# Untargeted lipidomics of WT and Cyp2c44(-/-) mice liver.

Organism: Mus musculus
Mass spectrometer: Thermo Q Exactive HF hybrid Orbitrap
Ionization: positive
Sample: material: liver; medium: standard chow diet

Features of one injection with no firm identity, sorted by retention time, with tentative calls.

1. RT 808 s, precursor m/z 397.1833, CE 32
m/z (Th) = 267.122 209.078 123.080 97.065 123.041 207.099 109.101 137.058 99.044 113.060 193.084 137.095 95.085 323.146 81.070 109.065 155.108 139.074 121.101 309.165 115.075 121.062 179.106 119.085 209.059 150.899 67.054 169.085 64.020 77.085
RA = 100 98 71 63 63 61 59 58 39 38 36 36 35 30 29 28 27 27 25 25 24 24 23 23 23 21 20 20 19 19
annotation = - [C9H14NaO4+] - [C6H9O+] [C5H8NaO2+] [C10H16NaO3+] [C8H13+] [C6H10NaO2+] [C5H7O2+] [C6H9O2+] [C9H14NaO3+] [C9H13O+] [C7H11+] - [C6H9+] [C7H9O+] - [C8H11O2+] - [C15H26NaO5+ (loss of C3H4O3)] [C6H11O2+] [C6H10NaO+] [C11H15O2+] [C9H11+] [C14H9O2+] - [C5H7+] [C9H13O3+] - -
Interpretation: Likely formula C18H30O8 ([M+Na]+, ion C18H30NaO8+). A better scan would help confirm this. Estimated probability 0.86. The spectrum may be mixed.

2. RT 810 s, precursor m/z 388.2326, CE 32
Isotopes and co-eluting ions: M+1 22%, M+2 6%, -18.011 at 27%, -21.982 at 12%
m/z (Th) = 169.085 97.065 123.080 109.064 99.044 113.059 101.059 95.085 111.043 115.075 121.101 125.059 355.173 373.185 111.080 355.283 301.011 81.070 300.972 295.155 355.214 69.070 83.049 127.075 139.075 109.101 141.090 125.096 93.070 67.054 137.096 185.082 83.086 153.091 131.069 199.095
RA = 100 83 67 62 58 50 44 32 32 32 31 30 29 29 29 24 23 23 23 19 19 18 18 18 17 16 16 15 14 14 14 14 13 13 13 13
annotation = [C9H13O3+] [C6H9O+] - [C7H9O+] [C5H7O2+] [C6H9O2+] [C5H9O2+] [C7H11+] [C6H7O2+] [C6H11O2+] - [C7H9O2+] - - [C7H11O+] - - [C6H9+] - [C16H23O5+ (loss of C3H11NO2)] - [C5H9+] [C5H7O+] [C7H11O2+] [C8H11O2+] [C8H13+] [C8H13O2+] [C8H13O+] [C7H9+] [C5H7+] [C9H13O+] [C9H13O4+] [C6H11+] [C9H13O2+] [C6H11O3+] [C10H15O4+]
Interpretation: Best ion formula, uncertain: C19H34NO7+. Another ion of the same compound would help confirm this. Estimated probability 0.78.

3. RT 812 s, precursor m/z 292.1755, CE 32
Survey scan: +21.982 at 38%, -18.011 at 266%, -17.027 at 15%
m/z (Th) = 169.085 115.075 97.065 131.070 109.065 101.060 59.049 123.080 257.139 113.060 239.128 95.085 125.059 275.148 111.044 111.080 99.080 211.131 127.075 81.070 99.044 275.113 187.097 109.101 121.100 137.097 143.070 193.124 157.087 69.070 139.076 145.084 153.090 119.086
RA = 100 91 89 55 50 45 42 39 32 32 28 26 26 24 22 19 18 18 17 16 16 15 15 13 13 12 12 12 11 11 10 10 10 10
annotation = - [C6H11O2+] [C6H9O+] [C6H11O3+] [C7H9O+] [C5H9O2+] [C3H7O+] - [C13H21O5+ (loss of H2O + NH3)] [C6H9O2+] [C13H19O4+ (loss of 2 H2O + NH3)] [C7H11+] [C7H9O2+] [C13H23O6+ (loss of NH3)] [C6H7O2+] [C7H11O+] [C6H11O+] [C12H19O3+ (loss of CH7NO3)] [C7H11O2+] [C6H9+] [C5H7O2+] - [C9H15O4+] [C8H13+] - [C9H13O+] [C7H11O3+] - [C8H13O3+] [C5H9+] [C8H11O2+] - [C9H13O2+] [C9H11+]
Interpretation: Likely formula C13H22O6 ([M+NH4]+, ion C13H26NO6+). Estimated probability 0.77.

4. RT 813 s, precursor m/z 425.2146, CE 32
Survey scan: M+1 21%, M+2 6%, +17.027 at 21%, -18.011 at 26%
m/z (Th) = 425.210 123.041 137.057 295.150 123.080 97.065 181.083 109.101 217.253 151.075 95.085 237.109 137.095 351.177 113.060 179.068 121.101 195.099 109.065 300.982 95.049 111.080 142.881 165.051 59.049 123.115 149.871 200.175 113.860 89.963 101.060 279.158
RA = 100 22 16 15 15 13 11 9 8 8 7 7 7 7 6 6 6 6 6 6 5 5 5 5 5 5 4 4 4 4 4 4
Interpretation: Tentative formulas, best first: C20H34NaO8+, score 0.17. Mass differences fit C6H10O4 to 279.158. Fragments with one fitting formula: 113.060 C6H9O2+, 109.101 C8H13+, 101.060 C5H9O2+, 95.085 C7H11+, 59.049 C3H7O+.

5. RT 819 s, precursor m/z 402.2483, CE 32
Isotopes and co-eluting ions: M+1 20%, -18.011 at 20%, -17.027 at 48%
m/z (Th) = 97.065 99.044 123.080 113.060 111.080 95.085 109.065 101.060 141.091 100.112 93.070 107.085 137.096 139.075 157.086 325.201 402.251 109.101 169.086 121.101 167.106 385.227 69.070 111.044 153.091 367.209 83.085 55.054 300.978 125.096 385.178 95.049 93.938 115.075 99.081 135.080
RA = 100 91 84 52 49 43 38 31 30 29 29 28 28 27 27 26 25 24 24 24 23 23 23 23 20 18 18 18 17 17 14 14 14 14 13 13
annotation = [C6H9O+] [C5H7O2+] - [C6H9O2+] [C7H11O+] [C7H11+] [C7H9O+] [C5H9O2+] [C8H13O2+] - [C7H9+] [C8H11+] [C9H13O+] [C8H11O2+] [C8H13O3+] [C18H29O5+ (loss of C2H7NO2)] [precursor] [C8H13+] [C9H13O3+] - [C10H15O2+] - [C5H9+] [C6H7O2+] [C9H13O2+] [C20H31O6+ (loss of H2O + NH3)] [C6H11+] [C4H7+] - [C8H13O+] - [C6H7O+] - [C6H11O2+] [C6H11O+] [C9H11O+]
Interpretation: Best ion formula, uncertain: C20H36NO7+. Estimated probability 0.80.

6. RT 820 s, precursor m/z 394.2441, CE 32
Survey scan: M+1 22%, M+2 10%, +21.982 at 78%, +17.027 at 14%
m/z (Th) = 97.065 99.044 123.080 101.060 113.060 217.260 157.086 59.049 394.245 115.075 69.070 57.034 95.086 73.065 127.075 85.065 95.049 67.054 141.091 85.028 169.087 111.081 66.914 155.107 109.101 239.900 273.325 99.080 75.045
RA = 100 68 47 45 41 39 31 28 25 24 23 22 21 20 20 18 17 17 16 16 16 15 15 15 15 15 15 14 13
annotation = [C6H9O+] [C5H7O2+] - [C5H9O2+] [C6H9O2+] - [C8H13O3+] [C3H7O+] [precursor] [C6H11O2+] [C5H9+] [C3H5O+] [C7H11+] [C4H9O+] [C7H11O2+] [C5H9O+] [C6H7O+] [C5H7+] [C8H13O2+] [C4H5O2+] [C9H13O3+] [C7H11O+] - [C9H15O2+] [C8H13+] - - [C6H11O+] [C3H7O2+]
Interpretation: Likely formula C18H32O8 ([M+NH4]+, ion C18H36NO8+). Estimated probability 0.78.

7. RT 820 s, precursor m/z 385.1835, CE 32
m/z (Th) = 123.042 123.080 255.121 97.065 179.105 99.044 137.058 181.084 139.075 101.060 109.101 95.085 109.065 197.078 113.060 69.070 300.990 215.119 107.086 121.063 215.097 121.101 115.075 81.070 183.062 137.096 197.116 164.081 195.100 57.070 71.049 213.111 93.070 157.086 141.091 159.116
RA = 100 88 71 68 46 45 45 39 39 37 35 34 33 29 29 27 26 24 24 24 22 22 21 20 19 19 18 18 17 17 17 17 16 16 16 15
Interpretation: Tentative formulas, best first: C17H30NaO8+, score 0.20. Fragments with one fitting formula: 159.116 C12H15+, 141.091 C8H13O2+, 113.060 C6H9O2+, 109.101 C8H13+, 107.086 C8H11+, 99.044 C5H7O2+, 95.085 C7H11+, 93.070 C7H9+, 81.070 C6H9+, 69.070 C5H9+, 57.070 C4H9+. The spectrum may be mixed.

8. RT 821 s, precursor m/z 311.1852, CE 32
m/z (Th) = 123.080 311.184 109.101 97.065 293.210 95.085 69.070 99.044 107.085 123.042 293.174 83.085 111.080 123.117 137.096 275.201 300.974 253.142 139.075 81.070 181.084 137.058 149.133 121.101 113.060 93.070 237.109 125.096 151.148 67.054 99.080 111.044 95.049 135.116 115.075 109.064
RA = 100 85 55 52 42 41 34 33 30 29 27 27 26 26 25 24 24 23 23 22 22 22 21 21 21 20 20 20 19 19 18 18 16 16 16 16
annotation = - [precursor] [C8H13+] [C6H9O+] - [C7H11+] [C5H9+] [C5H7O2+] [C8H11+] [C5H8NaO2+] - [C6H11+] [C7H11O+] - [C9H13O+] - - - [C8H11O2+] [C6H9+] [C8H14NaO3+] - [C11H17+] - [C6H9O2+] [C7H9+] [C11H18NaO4+ (loss of C4H10O)] [C8H13O+] [C11H19+] [C5H7+] [C6H11O+] [C6H7O2+] [C6H7O+] [C10H15+] [C6H11O2+] [C7H9O+]
Interpretation: Best ion formula, uncertain: C15H28NaO5+. Estimated probability 0.50. The spectrum may be mixed.

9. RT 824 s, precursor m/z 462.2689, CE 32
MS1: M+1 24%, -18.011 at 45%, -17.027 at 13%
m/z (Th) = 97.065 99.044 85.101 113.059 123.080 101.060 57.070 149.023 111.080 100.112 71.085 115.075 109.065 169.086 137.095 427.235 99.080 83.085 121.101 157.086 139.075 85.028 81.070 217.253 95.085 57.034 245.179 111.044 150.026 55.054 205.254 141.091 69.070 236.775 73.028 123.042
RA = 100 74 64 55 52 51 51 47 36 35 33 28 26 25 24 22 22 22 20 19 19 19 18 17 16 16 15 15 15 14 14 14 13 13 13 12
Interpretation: Tentative formulas, best first: C22H40NO9+, score 0.53. Under C22H40NO9+: fragments: 169.086 C9H13O3+, 157.086 C8H13O3+, 149.023 C8H5O3+, 141.091 C8H13O2+, 139.075 C8H11O2+, 137.095 C9H13O+, 115.075 C6H11O2+, 113.059 C6H9O2+, 111.080 C7H11O+, 111.044 C6H7O2+, 109.065 C7H9O+, 101.060 C5H9O2+, 99.080 C6H11O+, 99.044 C5H7O2+, 97.065 C6H9O+, 95.085 C7H11+, 85.101 C6H13+, 85.028 C4H5O2+, 83.085 C6H11+, 81.070 C6H9+, 73.028 C3H5O2+, 71.085 C5H11+, 69.070 C5H9+, 57.070 C4H9+, 57.034 C3H5O+, 55.054 C4H7+.

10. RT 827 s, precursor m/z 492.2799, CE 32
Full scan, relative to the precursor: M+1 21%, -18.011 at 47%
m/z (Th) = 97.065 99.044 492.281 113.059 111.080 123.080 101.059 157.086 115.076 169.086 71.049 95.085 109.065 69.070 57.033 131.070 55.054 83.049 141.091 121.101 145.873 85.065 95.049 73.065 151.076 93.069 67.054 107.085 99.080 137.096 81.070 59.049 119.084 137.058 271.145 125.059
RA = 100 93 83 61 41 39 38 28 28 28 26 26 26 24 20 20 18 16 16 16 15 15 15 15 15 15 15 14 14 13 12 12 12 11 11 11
annotation = [C6H9O+] [C5H7O2+] [precursor] [C6H9O2+] [C7H11O+] - [C5H9O2+] [C8H13O3+] [C6H11O2+] [C9H13O3+] [C4H7O+] [C7H11+] [C7H9O+] [C5H9+] [C3H5O+] [C6H11O3+] [C4H7+] [C5H7O+] [C8H13O2+] - - [C5H9O+] [C6H7O+] [C4H9O+] [C9H11O2+] [C7H9+] [C5H7+] [C8H11+] [C6H11O+] [C9H13O+] [C6H9+] [C3H7O+] [C9H11+] - - [C7H9O2+]
Interpretation: Ion formula C23H42NO10+; adduct and structure open. A better scan would help confirm this. Estimated probability 0.90.

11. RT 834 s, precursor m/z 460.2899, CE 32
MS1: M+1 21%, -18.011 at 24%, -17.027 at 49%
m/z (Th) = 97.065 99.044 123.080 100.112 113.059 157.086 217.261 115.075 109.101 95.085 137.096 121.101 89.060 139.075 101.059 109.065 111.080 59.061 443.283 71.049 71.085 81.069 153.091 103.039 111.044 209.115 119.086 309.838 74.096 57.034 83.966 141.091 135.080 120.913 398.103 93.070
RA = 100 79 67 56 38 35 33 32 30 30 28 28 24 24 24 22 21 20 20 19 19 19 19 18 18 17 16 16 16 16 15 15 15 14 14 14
annotation = [C6H9O+] [C5H7O2+] - - [C6H9O2+] [C8H13O3+] - [C6H11O2+] [C8H13+] [C7H11+] [C9H13O+] - [C4H9O2+] [C8H11O2+] [C5H9O2+] [C7H9O+] [C7H11O+] - - [C4H7O+] [C5H11+] [C6H9+] [C9H13O2+] [C4H7O3+] [C6H7O2+] - [C9H11+] - - [C3H5O+] - [C8H13O2+] [C9H11O+] - - [C7H9+]
Interpretation: Best ion formula, uncertain: C23H42NO8+. Estimated probability 0.69.

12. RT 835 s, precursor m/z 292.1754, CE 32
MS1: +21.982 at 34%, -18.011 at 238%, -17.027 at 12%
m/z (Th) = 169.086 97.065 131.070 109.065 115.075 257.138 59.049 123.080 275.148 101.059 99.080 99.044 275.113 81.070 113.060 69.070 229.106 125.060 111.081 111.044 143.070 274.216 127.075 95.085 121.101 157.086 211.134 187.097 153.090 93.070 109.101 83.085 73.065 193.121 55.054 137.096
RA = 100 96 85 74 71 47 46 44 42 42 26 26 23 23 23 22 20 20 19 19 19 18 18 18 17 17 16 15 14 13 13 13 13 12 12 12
annotation = - [C6H9O+] [C6H11O3+] [C7H9O+] [C6H11O2+] [C13H21O5+ (loss of H2O + NH3)] [C3H7O+] - [C13H23O6+ (loss of NH3)] [C5H9O2+] [C6H11O+] [C5H7O2+] - [C6H9+] [C6H9O2+] [C5H9+] [C11H17O5+ (loss of C2H9NO)] [C7H9O2+] [C7H11O+] [C6H7O2+] [C7H11O3+] - [C7H11O2+] [C7H11+] - [C8H13O3+] [C12H19O3+ (loss of CH7NO3)] [C9H15O4+] [C9H13O2+] [C7H9+] [C8H13+] [C6H11+] [C4H9O+] [C12H17O2+ (loss of CH9NO4)] [C4H7+] [C9H13O+]
Interpretation: Likely formula C13H22O6 ([M+NH4]+, ion C13H26NO6+). Estimated probability 0.77.

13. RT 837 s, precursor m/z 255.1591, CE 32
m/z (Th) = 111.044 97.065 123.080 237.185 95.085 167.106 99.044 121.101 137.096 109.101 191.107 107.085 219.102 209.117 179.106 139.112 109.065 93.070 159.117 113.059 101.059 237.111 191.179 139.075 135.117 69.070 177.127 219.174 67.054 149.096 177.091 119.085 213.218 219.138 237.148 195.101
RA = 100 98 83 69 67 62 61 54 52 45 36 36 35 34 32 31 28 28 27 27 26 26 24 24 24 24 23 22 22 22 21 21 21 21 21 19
annotation = [C6H7O2+] [C6H9O+] - - [C7H11+] [C10H15O2+ (loss of C4H8O2)] [C5H7O2+] - [C9H13O+] [C8H13+] [C12H15O2+ (loss of C2H8O2)] [C8H11+] - [C12H17O3+ (loss of C2H6O)] [C11H15O2+ (loss of C3H8O2)] [C9H15O+] [C7H9O+] [C7H9+] [C12H15+ (loss of C2H8O4)] [C6H9O2+] [C5H9O2+] - - [C8H11O2+] [C10H15+] [C5H9+] [C12H17O+ (loss of C2H6O3)] - [C5H7+] [C10H13O+] [C11H13O2+ (loss of C3H10O2)] [C9H11+] - [C14H19O2+ (loss of 2 H2O)] [C14H21O3+ (loss of H2O)] [C11H15O3+ (loss of C3H8O)]
Interpretation: Likely formula C14H22O4 ([M+H]+, ion C14H23O4+). Estimated probability 0.77. The spectrum may be mixed.

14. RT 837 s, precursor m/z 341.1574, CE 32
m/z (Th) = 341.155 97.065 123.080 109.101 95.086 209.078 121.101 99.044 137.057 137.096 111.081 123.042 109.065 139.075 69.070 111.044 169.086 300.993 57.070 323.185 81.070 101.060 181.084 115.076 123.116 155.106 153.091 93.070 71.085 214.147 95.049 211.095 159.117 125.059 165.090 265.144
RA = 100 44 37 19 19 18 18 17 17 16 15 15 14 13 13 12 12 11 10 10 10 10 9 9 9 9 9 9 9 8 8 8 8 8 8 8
annotation = [precursor] [C6H9O+] - [C8H13+] [C7H11+] [C9H14NaO4+] - [C5H7O2+] [C6H10NaO2+] [C9H13O+] [C7H11O+] [C5H8NaO2+] [C7H9O+] [C8H11O2+] [C5H9+] [C6H7O2+] [C9H13O3+] - [C4H9+] - [C6H9+] [C5H9O2+] [C8H14NaO3+] [C6H11O2+] - [C9H15O2+] [C9H13O2+] [C7H9+] [C5H11+] - [C6H7O+] - [C12H15+] [C7H9O2+] [C10H13O2+] [C15H21O4+ (loss of H5NaO3)]
Interpretation: Likely formula C15H26O7 ([M+Na]+, ion C15H26NaO7+). A better scan would help confirm this. Estimated probability 0.72. The spectrum may be mixed.

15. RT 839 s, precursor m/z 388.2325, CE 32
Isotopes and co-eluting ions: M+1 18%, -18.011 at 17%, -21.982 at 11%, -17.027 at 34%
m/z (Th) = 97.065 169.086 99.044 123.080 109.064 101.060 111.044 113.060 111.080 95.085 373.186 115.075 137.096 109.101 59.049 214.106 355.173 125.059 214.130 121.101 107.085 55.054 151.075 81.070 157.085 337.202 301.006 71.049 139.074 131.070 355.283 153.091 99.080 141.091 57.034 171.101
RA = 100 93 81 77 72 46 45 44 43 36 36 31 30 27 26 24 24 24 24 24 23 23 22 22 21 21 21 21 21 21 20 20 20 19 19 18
annotation = [C6H9O+] [C9H13O3+] [C5H7O2+] - [C7H9O+] [C5H9O2+] [C6H7O2+] [C6H9O2+] [C7H11O+] [C7H11+] - [C6H11O2+] [C9H13O+] [C8H13+] [C3H7O+] [C10H16NO4+] - [C7H9O2+] - - [C8H11+] [C4H7+] [C9H11O2+] [C6H9+] [C8H13O3+] - - [C4H7O+] [C8H11O2+] [C6H11O3+] - [C9H13O2+] [C6H11O+] [C8H13O2+] [C3H5O+] [C9H15O3+]
Interpretation: Best ion formula, uncertain: C19H34NO7+. Another ion of the same compound would help confirm this. Estimated probability 0.79.

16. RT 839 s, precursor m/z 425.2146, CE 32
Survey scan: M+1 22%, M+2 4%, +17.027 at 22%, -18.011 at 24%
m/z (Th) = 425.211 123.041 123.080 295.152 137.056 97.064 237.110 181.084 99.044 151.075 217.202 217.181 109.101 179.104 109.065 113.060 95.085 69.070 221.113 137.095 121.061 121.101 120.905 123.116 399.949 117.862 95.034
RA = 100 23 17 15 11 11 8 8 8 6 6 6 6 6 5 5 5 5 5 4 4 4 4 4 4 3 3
annotation = [precursor] [C5H8NaO2+] - - [C6H10NaO2+] [C6H9O+] [C11H18NaO4+] [C8H14NaO3+] [C5H7O2+] [C9H11O2+] - [C12H25O3+] [C8H13+] [C9H16NaO2+] [C7H9O+] [C6H9O2+] [C7H11+] [C5H9+] [C11H18NaO3+] [C9H13O+] [C6H10NaO+] - - - - - [C2H7O4+]
Interpretation: Likely formula C20H34O8 ([M+Na]+, ion C20H34NaO8+). Estimated probability 0.75.
